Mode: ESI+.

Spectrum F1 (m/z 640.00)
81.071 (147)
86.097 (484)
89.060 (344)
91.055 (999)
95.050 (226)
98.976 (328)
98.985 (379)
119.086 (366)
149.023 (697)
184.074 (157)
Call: Likely inorganic or metal-containing ion. A better scan would help confirm this. (p = 0.78). RT 3.2 min.

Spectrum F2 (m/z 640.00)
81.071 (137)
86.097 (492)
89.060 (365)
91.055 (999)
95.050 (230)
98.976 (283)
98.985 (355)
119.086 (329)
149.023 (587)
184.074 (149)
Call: Likely inorganic or metal-containing ion. A better scan would help confirm this. (p = 0.78). RT 3.2 min.

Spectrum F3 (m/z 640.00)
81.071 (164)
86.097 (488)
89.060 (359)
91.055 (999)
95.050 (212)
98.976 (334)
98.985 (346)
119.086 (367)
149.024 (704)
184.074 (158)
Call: Likely inorganic or metal-containing ion. A better scan would help confirm this. (p = 0.78). RT 3.2 min.

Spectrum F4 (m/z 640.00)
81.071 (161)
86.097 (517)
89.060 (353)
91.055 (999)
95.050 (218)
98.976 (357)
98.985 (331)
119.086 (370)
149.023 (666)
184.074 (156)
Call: Likely inorganic or metal-containing ion. A better scan would help confirm this. (p = 0.78). RT 3.2 min.

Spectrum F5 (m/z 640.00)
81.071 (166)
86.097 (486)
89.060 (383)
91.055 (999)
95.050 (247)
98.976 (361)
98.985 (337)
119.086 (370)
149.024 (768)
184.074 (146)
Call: Likely inorganic or metal-containing ion. A better scan would help confirm this. (p = 0.78). RT 3.2 min.

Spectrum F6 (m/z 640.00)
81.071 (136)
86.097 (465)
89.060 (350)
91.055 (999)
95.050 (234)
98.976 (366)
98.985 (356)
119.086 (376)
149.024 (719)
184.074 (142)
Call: Likely inorganic or metal-containing ion. A better scan would help confirm this. (p = 0.78). RT 3.2 min.

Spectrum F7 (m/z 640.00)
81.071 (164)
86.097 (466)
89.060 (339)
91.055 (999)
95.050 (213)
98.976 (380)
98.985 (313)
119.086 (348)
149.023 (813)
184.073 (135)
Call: Likely inorganic or metal-containing ion. A better scan would help confirm this. (p = 0.78). RT 3.3 min.

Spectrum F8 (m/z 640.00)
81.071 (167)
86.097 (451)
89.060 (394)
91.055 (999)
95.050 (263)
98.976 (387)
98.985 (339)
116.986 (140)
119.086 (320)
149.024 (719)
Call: Likely inorganic or metal-containing ion. A better scan would help confirm this. (p = 0.78). RT 3.3 min.

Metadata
Organism or sample type: Ovis aries
MS platform: SYNAPT G2 HDMS (Waters)
Study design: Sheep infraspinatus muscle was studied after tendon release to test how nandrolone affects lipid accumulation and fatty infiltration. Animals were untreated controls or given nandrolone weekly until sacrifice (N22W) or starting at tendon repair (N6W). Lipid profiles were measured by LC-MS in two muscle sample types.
Method: nanoUPLC reverse phase, positive ESI, Synapt G2 HDMS
Treatment: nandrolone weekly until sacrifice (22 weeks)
Material: infraspinatus muscle
Dataset: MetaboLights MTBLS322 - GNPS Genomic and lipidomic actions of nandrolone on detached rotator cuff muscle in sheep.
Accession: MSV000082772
